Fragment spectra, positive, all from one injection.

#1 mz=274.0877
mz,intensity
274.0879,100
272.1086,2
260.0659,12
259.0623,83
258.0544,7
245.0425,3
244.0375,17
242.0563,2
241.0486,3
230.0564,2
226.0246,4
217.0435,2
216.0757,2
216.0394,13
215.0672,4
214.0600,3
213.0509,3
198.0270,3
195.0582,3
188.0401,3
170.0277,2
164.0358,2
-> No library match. No formula scored well. It comes off at 43 s.

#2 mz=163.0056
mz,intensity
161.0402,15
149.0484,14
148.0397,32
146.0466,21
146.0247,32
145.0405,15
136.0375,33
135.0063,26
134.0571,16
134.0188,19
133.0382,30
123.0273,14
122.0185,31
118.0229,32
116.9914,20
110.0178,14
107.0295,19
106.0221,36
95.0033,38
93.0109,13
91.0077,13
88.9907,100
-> Likely metal adduct ion. It comes off at 72 s.

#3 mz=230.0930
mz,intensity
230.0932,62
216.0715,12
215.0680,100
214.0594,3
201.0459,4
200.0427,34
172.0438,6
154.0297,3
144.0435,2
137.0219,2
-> Ion formula probably C12H12N3O2+. It comes off at 47 s.
Annotated peaks: 215.0680: C11H9N3O2+• | 230.0932: C12H12N3O2+ precursor

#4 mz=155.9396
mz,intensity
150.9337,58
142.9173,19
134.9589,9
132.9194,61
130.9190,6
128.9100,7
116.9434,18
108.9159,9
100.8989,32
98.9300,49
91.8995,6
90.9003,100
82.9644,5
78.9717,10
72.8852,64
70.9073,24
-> Likely inorganic or metal-containing ion. It comes off at 9 s.

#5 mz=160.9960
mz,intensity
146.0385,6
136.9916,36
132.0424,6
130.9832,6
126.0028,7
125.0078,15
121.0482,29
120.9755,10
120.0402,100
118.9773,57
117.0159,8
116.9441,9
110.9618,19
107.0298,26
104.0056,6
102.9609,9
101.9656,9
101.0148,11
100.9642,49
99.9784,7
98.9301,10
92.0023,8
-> Likely inorganic or metal-containing ion. This scan alone may not settle the call. It comes off at 22 s.

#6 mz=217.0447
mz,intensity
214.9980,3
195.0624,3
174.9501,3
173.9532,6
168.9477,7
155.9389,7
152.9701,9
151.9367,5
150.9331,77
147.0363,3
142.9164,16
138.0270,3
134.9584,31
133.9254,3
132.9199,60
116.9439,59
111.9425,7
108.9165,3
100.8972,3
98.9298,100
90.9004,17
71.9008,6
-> Likely inorganic or metal-containing ion. It comes off at 11 s.

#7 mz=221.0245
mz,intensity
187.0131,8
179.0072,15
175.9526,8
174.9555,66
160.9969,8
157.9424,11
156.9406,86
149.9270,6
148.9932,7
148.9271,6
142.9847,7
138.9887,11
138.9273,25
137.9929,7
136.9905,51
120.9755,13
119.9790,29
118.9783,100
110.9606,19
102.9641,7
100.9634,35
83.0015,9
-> Likely inorganic or metal-containing ion. It comes off at 13 s.

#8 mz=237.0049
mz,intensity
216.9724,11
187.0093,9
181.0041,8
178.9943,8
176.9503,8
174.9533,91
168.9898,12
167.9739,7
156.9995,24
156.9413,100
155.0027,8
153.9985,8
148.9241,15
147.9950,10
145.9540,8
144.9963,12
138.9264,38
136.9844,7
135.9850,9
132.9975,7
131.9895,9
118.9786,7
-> Likely inorganic or metal-containing ion. This scan alone may not settle the call. It comes off at 13 s.

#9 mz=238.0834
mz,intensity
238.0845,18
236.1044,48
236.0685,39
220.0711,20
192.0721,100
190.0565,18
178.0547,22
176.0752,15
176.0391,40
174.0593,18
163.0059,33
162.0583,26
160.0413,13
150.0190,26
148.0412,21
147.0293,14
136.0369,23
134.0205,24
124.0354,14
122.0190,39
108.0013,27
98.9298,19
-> Ion formula probably C10H12N3O4+. Another ion of the same compound would help confirm this. Much of the strong signal is not assigned to this ion. It comes off at 56 s.

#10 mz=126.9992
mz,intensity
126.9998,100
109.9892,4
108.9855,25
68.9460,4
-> Likely inorganic or metal-containing ion. It comes off at 52 s.

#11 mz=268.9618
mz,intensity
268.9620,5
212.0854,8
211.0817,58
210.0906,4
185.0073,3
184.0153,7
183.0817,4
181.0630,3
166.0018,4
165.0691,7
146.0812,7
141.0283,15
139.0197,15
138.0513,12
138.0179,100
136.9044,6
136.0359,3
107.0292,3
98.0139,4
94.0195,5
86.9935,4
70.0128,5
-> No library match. No formula scored well. It comes off at 18 s.

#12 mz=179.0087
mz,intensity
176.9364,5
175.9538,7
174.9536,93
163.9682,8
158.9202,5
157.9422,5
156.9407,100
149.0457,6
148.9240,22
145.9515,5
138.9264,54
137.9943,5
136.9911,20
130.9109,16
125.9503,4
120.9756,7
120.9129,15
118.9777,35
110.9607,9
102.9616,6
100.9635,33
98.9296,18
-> Likely inorganic or metal-containing ion. It comes off at 12 s.

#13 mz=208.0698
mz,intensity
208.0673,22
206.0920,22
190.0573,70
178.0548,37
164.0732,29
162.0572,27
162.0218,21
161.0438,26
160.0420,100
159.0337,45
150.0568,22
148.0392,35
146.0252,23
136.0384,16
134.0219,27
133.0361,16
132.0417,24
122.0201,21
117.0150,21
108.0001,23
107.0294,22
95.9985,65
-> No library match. No formula scored well. Losses from the precursor: H2O to 190.0573, C2H5NO2 to 133.0361. It comes off at 79 s.

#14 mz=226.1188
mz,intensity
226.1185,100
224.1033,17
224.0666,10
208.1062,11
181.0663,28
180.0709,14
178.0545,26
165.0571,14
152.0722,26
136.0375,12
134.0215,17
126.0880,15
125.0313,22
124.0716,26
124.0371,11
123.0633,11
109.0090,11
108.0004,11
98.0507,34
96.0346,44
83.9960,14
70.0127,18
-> Ion formula probably C10H16N3O3+. Much of the strong signal is not assigned to this ion. It comes off at 34 s.

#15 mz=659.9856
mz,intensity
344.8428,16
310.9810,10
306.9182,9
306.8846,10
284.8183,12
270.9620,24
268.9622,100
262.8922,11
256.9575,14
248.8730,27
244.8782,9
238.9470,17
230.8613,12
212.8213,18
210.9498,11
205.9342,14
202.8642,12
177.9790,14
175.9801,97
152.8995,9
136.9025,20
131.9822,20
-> Likely inorganic or metal-containing ion. It comes off at 15 s.

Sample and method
The study covers: Paenibacillus peoriae KCTC 3763, Pseudomonas fluorescens
Instrument: impact HD
Run details: extract: 50% methanol in water; material: ground coffee culture extract; time: day 4
Project: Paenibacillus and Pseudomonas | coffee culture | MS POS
